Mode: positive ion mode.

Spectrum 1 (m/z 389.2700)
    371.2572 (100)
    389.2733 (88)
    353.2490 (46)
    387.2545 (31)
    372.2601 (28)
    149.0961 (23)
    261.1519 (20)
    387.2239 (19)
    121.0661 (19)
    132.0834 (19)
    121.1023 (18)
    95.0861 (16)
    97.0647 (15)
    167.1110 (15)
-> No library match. Candidate ion formulas, none certain: C24H37O4+ 0.89. Assuming C24H37O4+: assigned ions: 371.2572 C24H35O3+, 353.2490 C24H33O2+, 149.0961 C10H13O+, 121.1023 C9H13+, 97.0647 C6H9O+, 95.0861 C7H11+. Losses from the precursor: 2 H2O to 353.2490. RT 3.4 min.

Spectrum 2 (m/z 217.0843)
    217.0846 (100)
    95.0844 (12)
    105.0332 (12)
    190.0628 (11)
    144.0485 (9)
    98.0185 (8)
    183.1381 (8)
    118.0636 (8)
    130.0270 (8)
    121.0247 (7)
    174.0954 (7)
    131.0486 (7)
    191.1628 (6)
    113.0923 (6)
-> Best ion formula, uncertain: C11H14NaO3+. RT 3.4 min.

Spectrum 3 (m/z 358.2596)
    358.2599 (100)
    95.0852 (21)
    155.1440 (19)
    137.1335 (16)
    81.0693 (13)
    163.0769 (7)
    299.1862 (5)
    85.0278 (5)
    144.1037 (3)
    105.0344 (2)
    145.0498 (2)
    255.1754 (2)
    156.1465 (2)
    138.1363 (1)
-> Best ion formula, uncertain: C19H36NO5+. This scan alone may not settle the call. RT 3.4 min.
Fragment ions: 81.0693 C6H9+ | 85.0278 C4H5O2+ | 95.0852 C7H11+ | 105.0344 C7H5O+ | 137.1335 C10H17+ | 145.0498 C6H9O4+ | 155.1440 C10H19O+ | 255.1754 C18H23O+ loss of CH13NO4 | 299.1862 C16H27O5+ loss of C3H9N | 358.2599 C19H36NO5+ precursor

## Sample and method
Organism: Homo sapiens
MS platform: maXis
Clinical group: rotavirus vaccine responder
Extract: 90% ethanol
Cesarean delivery: No
Material: stool
Treatment: antibiotic use: <1 month
Title: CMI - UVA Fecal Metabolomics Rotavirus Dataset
